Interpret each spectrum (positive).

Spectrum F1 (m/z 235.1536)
55.0544 -> I=33 C4H7+
67.0542 -> I=12 C5H7+
79.0541 -> I=30 C6H7+
81.0696 -> I=13 C6H9+
83.0852 -> I=19 C6H11+
89.0597 -> I=14 C4H9O2+
95.0853 -> I=15 C7H11+
97.1010 -> I=100 C7H13+
101.0596 -> I=19 C5H9O2+
107.0853 -> I=39 C8H11+
125.0958 -> I=86 C8H13O+
153.0904 -> I=18 C9H13O2+
155.0698 -> I=25 C8H11O3+
173.0806 -> I=27 C8H13O4+
189.0205 -> I=31
207.0306 -> I=12
217.1067 -> I=42
217.1422 -> I=36 C11H21O4+
Assignment: Tentatively the lipid MG 8:0;O (C11H22O5, [M+H]+). Confidence 0.71. Retention 478 s.

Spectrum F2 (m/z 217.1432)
55.0545 -> I=35 C4H7+
67.0543 -> I=21 C5H7+
69.0699 -> I=27 C5H9+
79.0541 -> I=38 C6H7+
81.0698 -> I=23 C6H9+
83.0490 -> I=29 C5H7O+
83.0854 -> I=18 C6H11+
95.0853 -> I=11 C7H11+
96.0887 -> I=12
97.1011 -> I=64 C7H13+
101.0595 -> I=16 C5H9O2+
107.0854 -> I=36 C8H11+
111.0439 -> I=47 C6H7O2+
121.1011 -> I=11 C9H13+
125.0959 -> I=46 C8H13O+
155.0700 -> I=100 C8H11O3+
173.0806 -> I=84 C8H13O4+
217.1426 -> I=64 C11H21O4+ precursor
Assignment: [M+H]+ of C11H20O4; a weak lead is 10-Methoxy-10-oxodecanoic acid, COC(=O)CCCCCCCCC(=O)O or something close to it. Confidence 0.51. Retention 479 s.

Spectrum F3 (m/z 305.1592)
69.0700 -> I=24 C5H9+
107.0491 -> I=22 C7H7O+
111.1167 -> I=26 C8H15+
135.0800 -> I=17 C9H11O+
137.0599 -> I=10 C8H9O2+
139.0386 -> I=16 C7H7O3+
163.0752 -> I=56 C10H11O2+
164.0786 -> I=10
167.0701 -> I=100 C9H11O3+
168.0736 -> I=17
195.1014 -> I=71 C11H15O3+
196.1047 -> I=10
196.9897 -> I=9
211.0963 -> I=11 C11H15O4+
213.1118 -> I=46 C11H17O4+
220.0052 -> I=36
263.9958 -> I=11
286.2202 -> I=11
Assignment: Tentative composition C14H25O7+. Confidence 0.59. Retention 479 s.

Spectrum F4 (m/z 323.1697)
79.0541 -> I=9 C6H7+
93.0698 -> I=13 C7H9+
107.0851 -> I=12 C8H11+
121.1010 -> I=100 C9H13+
131.0856 -> I=9 C10H11+
139.1116 -> I=24 C9H15O+
149.0958 -> I=56 C10H13O+
151.0393 -> I=9 C8H7O3+
161.9913 -> I=6
167.1066 -> I=39 C10H15O2+
177.0909 -> I=10 C11H13O2+
185.1168 -> I=27 C10H17O3+
195.1022 -> I=10 C11H15O3+
229.0583 -> I=6
255.0167 -> I=14
273.0294 -> I=11
314.6784 -> I=6
318.3857 -> I=7
Assignment: Tentative composition C14H27O8+. Confidence 0.73. Retention 480 s.

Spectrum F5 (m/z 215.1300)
57.0337 -> I=8 C3H5O+
67.0542 -> I=6 C5H7+
79.0542 -> I=2
81.0697 -> I=5 C6H9+
93.0698 -> I=2
95.0854 -> I=100 C7H11+
96.0887 -> I=5
97.0646 -> I=4
103.0388 -> I=13 C4H7O3+
123.0803 -> I=5 C8H11O+
127.1115 -> I=2
141.0908 -> I=11 C8H13O2+
155.0339 -> I=2
155.1066 -> I=2
168.0736 -> I=4
179.1065 -> I=3
196.1055 -> I=2
215.1272 -> I=29 C11H19O4+ precursor
Assignment: C11H19O4+; most likely C11H18O4 as [M+H]+. No structure assigned. Confidence 0.77. Retention 482 s.

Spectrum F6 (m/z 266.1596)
55.0545 -> I=8 C4H7+
69.0699 -> I=3
83.0854 -> I=29 C6H11+
93.0696 -> I=2
95.0853 -> I=2
111.0803 -> I=25 C7H11O+
129.0909 -> I=5 C7H13O2+
139.0752 -> I=16 C8H11O2+
157.0858 -> I=53 C8H13O3+
158.0890 -> I=3
171.1012 -> I=2
175.0964 -> I=10 C8H15O4+
177.0906 -> I=2
213.1118 -> I=100 C11H17O4+
214.1154 -> I=7
231.1223 -> I=47 C11H19O5+
232.1258 -> I=4
249.1118 -> I=7
Assignment: Tentatively the lipid MG 8:1;O2 (C11H20O6, [M+NH4]+). Confidence 0.77. Retention 484 s.

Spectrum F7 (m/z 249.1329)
55.0545 -> I=21 C4H7+
69.0699 -> I=10 C5H9+
83.0854 -> I=79 C6H11+
93.0699 -> I=8 C7H9+
95.0854 -> I=78 C7H11+
111.0803 -> I=46 C7H11O+
118.0775 -> I=23 C9H10+•
121.0651 -> I=7 C8H9O+
129.0907 -> I=10 C7H13O2+
139.0751 -> I=27 C8H11O2+
141.0907 -> I=16 C8H13O2+
157.0858 -> I=65 C8H13O3+
161.0959 -> I=100
162.0992 -> I=7
175.0963 -> I=11 C8H15O4+
213.1119 -> I=77 C11H17O4+
215.1274 -> I=32
231.1219 -> I=21 C11H19O5+
Assignment: The ion is C11H21O6+. Confidence 1.00. Retention 484 s.

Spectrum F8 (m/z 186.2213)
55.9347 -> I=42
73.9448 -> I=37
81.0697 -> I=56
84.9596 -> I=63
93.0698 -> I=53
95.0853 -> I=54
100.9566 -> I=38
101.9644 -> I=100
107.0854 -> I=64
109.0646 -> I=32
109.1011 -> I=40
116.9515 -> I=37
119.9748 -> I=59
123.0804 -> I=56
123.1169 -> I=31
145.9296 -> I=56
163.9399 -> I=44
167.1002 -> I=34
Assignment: Tentative composition C12H28N+. Some main peaks are unassigned, so the spectrum may be mixed. Retention 488 s.

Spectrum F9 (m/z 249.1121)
55.0545 -> I=24 C4H7+
69.0698 -> I=13 C5H9+
83.0854 -> I=92 C6H11+
93.0697 -> I=7 C7H9+
95.0854 -> I=34 C7H11+
111.0803 -> I=58 C7H11O+
118.0774 -> I=21 C9H10+•
121.0647 -> I=7 C8H9O+
129.0907 -> I=12 C7H13O2+
139.0751 -> I=32 C8H11O2+
157.0857 -> I=74 C8H13O3+
159.0802 -> I=8 C11H11O+
161.0958 -> I=83 C11H13O+
175.0965 -> I=13
213.1117 -> I=100
215.1282 -> I=10
231.1221 -> I=25
249.1117 -> I=21 C14H17O4+ precursor
Assignment: The ion is C14H17O4+. Possibly formed in the source. Confidence 0.94. Retention 489 s.

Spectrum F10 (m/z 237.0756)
57.0700 -> I=16 C4H9+
83.0854 -> I=9
89.0595 -> I=72 C4H9O2+
95.0852 -> I=13
119.0855 -> I=12 C9H11+
121.1006 -> I=10 C9H13+
131.0854 -> I=8 C10H11+
139.0385 -> I=9 C7H7O3+
145.1221 -> I=8
151.0389 -> I=100 C8H7O3+
154.9673 -> I=11
163.0755 -> I=13 C10H11O2+
173.0474 -> I=12
195.0645 -> I=12 C10H11O4+
197.0482 -> I=12
201.1633 -> I=10
215.0583 -> I=13
219.1020 -> I=11
Assignment: Tentative composition C12H13O5+. Confidence 0.83. Retention 490 s.

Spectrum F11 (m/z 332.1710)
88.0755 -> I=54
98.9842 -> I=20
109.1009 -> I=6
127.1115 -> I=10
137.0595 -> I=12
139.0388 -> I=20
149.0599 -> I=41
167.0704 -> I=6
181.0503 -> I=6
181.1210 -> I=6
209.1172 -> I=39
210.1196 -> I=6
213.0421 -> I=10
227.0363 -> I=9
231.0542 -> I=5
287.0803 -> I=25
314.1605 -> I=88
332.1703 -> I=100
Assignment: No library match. Formula candidates: C15H26NO7+ (67% of fragment height). Precursor loses H2O to 314.1605. By mass alone: 139.0388 C7H7O3+, 127.1115 C8H15O+, 109.1009 C8H13+, 88.0755 C4H10NO+. Retention 490 s.

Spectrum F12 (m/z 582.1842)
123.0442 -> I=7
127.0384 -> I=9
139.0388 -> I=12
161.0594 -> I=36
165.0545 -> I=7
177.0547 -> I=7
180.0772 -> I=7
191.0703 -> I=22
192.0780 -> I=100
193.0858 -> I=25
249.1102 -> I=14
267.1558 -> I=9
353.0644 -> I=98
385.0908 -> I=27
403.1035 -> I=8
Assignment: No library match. No confident formula. By mass alone: 139.0388 C7H7O3+, 123.0442 C7H7O2+. Retention 491 s.

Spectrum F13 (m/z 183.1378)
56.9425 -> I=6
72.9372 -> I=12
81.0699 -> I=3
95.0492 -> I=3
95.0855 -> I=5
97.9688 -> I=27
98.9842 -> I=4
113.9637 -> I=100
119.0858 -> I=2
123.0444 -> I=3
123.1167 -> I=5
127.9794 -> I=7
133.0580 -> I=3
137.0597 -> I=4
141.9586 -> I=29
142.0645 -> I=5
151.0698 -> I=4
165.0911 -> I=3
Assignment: C11H19O2+; most likely C11H18O2 as [M+H]+. No structure assigned. Some main peaks are unassigned, so the spectrum may be mixed. Retention 491 s.

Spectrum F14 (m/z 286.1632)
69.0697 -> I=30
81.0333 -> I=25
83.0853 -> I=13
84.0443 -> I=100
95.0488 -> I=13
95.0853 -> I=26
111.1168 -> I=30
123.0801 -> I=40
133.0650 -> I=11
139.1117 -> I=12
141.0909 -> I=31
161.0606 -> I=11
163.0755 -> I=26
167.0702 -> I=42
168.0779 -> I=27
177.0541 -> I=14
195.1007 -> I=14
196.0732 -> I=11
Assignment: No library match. Formula candidates: C14H24NO5+ (87% of fragment height). Precursor loses C3H9NO2 to 195.1007. By mass alone: 141.0909 C8H13O2+, 139.1117 C9H15O+, 111.1168 C8H15+, 95.0853 C7H11+, 84.0443 C4H6NO+, 83.0853 C6H11+, 81.0333 C5H5O+, 69.0697 C5H9+. Commonly read as 84.0443 (glutamate or glutamine fragment), though other structures fit. Retention 492 s.

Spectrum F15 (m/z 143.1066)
55.0545 -> I=36 C4H7+
57.0701 -> I=15 C4H9+
61.0075 -> I=32
69.0700 -> I=16 C5H9+
70.0126 -> I=45
71.0491 -> I=91 C4H7O+
73.0648 -> I=15 C4H9O+
81.0697 -> I=14 C6H9+
83.0491 -> I=15 C5H7O+
83.0854 -> I=23 C6H11+
84.9596 -> I=100
85.0648 -> I=45 C5H9O+
97.0648 -> I=14 C6H9O+
97.1011 -> I=46 C7H13+
102.0128 -> I=12
107.0855 -> I=78 C8H11+
125.0960 -> I=54 C8H13O+
143.1067 -> I=28 C8H15O2+ precursor
Assignment: C8H15O2+; most likely C8H14O2 as [M+H]+. No structure assigned. Confidence 0.89. Retention 492 s.

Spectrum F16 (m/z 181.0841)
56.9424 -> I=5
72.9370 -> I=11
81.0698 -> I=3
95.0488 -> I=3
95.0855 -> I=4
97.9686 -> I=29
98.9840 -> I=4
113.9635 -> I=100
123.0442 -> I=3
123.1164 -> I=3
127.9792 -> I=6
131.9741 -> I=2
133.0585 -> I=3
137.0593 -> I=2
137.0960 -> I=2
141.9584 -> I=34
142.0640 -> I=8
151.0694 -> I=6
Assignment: Likely inorganic or metal-containing ion. Confidence 0.80. Retention 494 s.

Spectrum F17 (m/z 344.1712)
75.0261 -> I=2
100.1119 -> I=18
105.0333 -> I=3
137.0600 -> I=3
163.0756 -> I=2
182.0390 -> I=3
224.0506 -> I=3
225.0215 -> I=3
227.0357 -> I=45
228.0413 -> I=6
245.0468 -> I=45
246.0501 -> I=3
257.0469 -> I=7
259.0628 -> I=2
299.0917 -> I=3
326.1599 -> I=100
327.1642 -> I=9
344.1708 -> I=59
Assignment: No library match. No confident formula. Precursor loses H2O to 326.1599. By mass alone: 100.1119 C6H14N+. Retention 501 s.

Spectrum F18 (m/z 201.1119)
81.0695 -> I=17 C6H9+
91.0539 -> I=15 C7H7+
93.0698 -> I=23 C7H9+
95.0854 -> I=75 C7H11+
96.9608 -> I=29
107.0852 -> I=13 C8H11+
109.1009 -> I=19 C8H13+
119.0854 -> I=100 C9H11+
123.1166 -> I=31 C9H15+
125.0957 -> I=14 C8H13O+
128.9503 -> I=24
137.0961 -> I=76 C9H13O+
137.9639 -> I=29
141.1271 -> I=14
141.9583 -> I=15
147.0803 -> I=16 C10H11O+
159.9453 -> I=13
165.0906 -> I=18 C10H13O2+
Assignment: C10H17O4+; most likely C10H16O4 as [M+H]+. No structure assigned. Confidence 0.77. Retention 501 s.

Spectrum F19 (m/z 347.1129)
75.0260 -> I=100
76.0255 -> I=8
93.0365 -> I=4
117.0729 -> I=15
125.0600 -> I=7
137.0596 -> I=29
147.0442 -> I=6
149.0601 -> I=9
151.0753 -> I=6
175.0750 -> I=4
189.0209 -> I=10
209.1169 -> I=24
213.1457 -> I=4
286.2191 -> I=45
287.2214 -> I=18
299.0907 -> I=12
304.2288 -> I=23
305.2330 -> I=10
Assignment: C18H19O7+; most likely C18H18O7 as [M+H]+. No structure assigned. Some main peaks are unassigned, so the spectrum may be mixed. Retention 501 s.

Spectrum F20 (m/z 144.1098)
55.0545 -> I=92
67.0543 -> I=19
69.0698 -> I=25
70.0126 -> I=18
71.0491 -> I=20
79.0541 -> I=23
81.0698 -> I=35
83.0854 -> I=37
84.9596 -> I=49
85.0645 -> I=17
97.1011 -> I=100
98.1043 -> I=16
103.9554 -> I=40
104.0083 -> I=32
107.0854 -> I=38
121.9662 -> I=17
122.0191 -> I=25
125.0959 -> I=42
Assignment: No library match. No confident formula. Retention 501 s.

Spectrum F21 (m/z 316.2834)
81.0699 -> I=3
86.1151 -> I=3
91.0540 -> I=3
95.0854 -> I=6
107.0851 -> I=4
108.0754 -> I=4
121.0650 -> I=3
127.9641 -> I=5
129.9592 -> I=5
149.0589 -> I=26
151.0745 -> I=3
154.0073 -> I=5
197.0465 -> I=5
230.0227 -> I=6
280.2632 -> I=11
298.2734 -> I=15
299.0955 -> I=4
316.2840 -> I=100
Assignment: Tentative composition C18H38NO3+. Retention 501 s.

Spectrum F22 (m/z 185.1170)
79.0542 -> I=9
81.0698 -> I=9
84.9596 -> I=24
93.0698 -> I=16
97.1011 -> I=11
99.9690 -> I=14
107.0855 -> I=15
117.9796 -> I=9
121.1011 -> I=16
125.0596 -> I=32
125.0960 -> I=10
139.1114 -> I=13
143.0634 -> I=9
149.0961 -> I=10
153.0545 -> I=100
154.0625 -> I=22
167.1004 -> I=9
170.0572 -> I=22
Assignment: The ion is C10H17O3+. Retention 502 s.

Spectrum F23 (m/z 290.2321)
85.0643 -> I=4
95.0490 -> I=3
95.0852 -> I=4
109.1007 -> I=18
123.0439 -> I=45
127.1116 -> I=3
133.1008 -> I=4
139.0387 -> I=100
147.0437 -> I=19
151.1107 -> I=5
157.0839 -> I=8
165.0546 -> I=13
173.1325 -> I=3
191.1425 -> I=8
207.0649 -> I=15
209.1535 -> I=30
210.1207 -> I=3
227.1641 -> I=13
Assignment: Tentative composition C15H32NO4+. Retention 502 s.

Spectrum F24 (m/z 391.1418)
57.0700 -> I=2
71.0317 -> I=1
71.0851 -> I=3
85.1010 -> I=2
95.0487 -> I=2
149.0232 -> I=100 C8H5O3+
151.0387 -> I=3
163.1858 -> I=2
170.0383 -> I=2
197.0255 -> I=20
215.0366 -> I=45
216.0420 -> I=3
221.2635 -> I=2
229.2732 -> I=2
231.0305 -> I=3
233.0266 -> I=2
233.0488 -> I=17
Assignment: [M+K]+ of C21H24N2O3, probably Lochnericine, CCC12CC(C(=O)OC)=C3Nc4ccccc4C34CCN(CC3OC31)C42. Confidence 0.72. Retention 503 s.
Candidates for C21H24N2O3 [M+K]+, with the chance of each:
- Lochnericine, CCC12CC(C(=O)OC)=C3Nc4ccccc4C34CCN(CC3OC31)C42 (0.72)
- not listed (0.28)

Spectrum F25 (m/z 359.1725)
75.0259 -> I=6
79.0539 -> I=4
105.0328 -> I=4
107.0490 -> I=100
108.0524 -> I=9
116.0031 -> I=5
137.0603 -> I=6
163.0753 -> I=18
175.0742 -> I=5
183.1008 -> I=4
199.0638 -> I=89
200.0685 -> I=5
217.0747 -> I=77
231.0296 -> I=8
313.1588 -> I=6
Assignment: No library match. No confident formula. By mass alone: 137.0603 C8H9O2+, 107.0490 C7H7O+. Retention 503 s.

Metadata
Organisms in the study include: Bacteria, Fungi
Mass spectrometer: Q Exactive Plus
Extract: 50% methanol soak
Material: wood shavings extract
Method: reverse phase LC-MS/MS, Q Exactive Plus
Study: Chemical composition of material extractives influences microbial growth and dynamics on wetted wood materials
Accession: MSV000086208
